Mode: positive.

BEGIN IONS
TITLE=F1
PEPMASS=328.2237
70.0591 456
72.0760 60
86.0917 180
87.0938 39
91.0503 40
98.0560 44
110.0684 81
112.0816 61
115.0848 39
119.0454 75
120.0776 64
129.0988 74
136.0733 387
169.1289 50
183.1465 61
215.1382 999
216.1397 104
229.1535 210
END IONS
[M+H]+ of C16H29N3O4; a weak lead is Ile-Pro-Val, CCC(C)C(N)C(=O)N1CCCC1C(=O)NC(C(=O)O)C(C)C or something close to it. Confidence 0.52. RT 3.3 min.
Peaks: m/z 229.1535 C11H21N2O3+; m/z 215.1382 C10H19N2O3+; m/z 119.0454 C3H7N2O3+
Structure candidates for C16H29N3O4 [M+H]+, most likely first: Ile-Pro-Val, CCC(C)C(N)C(=O)N1CCCC1C(=O)NC(C(=O)O)C(C)C 0.27; Leu-Pro-Val, CC(C)CC(N)C(=O)N1CCCC1C(=O)NC(C(=O)O)C(C)C 0.13; other 0.60

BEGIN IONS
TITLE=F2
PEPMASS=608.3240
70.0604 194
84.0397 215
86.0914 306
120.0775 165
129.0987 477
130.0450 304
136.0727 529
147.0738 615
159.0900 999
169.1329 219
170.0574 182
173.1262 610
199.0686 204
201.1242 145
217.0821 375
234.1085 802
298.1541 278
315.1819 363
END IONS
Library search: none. No confident formula. By mass alone: 159.0900 C10H11N2+. Possible markers: 159.0900 (tryptophan immonium). RT 3.7 min.

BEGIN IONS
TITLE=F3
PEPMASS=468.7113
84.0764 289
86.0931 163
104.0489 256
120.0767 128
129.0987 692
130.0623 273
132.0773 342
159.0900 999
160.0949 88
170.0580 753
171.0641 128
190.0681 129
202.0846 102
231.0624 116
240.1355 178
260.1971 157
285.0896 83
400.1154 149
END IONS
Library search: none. No confident formula. By mass alone: 159.0900 C10H11N2+, 104.0489 C7H6N+. Possible markers: 159.0900 (tryptophan immonium). RT 3.8 min.

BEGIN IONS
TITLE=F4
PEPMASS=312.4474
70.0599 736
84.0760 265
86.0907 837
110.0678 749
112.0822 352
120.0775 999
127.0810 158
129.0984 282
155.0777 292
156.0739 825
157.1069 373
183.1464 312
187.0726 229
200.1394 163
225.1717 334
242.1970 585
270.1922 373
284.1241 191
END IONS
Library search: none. No confident formula. RT 3.8 min.

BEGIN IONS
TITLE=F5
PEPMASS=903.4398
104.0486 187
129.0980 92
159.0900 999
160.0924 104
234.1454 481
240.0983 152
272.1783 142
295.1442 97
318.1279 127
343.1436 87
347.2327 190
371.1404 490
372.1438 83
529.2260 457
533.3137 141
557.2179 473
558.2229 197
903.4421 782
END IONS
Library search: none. No confident formula. By mass alone: 159.0900 C10H11N2+, 104.0486 C7H6N+. Possible markers: 159.0900 (tryptophan immonium). RT 4.0 min.

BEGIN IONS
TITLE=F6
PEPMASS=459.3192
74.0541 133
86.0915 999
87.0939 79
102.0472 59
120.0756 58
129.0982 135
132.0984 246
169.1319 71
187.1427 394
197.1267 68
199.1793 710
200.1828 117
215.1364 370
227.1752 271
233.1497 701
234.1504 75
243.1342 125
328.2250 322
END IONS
Likely formula C22H42N4O6 ([M+H]+, ion C22H43N4O6+). Class: Polypeptides. Confidence 0.97. RT 4.2 min.
Peaks: m/z 328.2250 C21H30NO2+; m/z 243.1342 C11H19N2O4+; m/z 233.1497 C10H21N2O4+; m/z 227.1752 C12H23N2O2+; m/z 199.1793 C11H23N2O+; m/z 197.1267 C10H17N2O2+; m/z 187.1427 C9H19N2O2+; m/z 169.1319 C9H17N2O+; m/z 120.0756 C3H10N3O2+

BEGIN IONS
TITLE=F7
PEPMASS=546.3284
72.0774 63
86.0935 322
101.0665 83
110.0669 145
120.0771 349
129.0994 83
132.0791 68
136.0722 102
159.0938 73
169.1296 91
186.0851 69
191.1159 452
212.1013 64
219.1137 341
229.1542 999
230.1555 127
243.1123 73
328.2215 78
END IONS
Likely formula C28H43N5O6 ([M+H]+, ion C28H44N5O6+). This scan alone may not settle the call. Confidence 0.79. RT 4.4 min.
Peaks: m/z 328.2215 C16H30N3O4+; m/z 243.1123 C14H15N2O2+; m/z 229.1542 C11H21N2O3+; m/z 212.1013 C9H14N3O3+; m/z 120.0771 C3H10N3O2+

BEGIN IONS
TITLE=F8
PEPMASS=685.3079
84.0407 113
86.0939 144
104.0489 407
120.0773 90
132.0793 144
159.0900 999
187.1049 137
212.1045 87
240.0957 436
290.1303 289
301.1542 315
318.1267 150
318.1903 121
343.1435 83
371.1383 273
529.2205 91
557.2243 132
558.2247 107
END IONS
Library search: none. No confident formula. By mass alone: 132.0793 C9H10N+, 104.0489 C7H6N+. RT 4.8 min.

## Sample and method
Organism or sample type: Homo sapiens
Mass spectrometer: maXis
Method: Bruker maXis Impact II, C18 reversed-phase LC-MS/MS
Material: sputum
Clinical group: cystic fibrosis
Extract: ethyl acetate and methanol
Study: Longitudinal CF Sputum Samples
Tags: Cystic Fibrosis
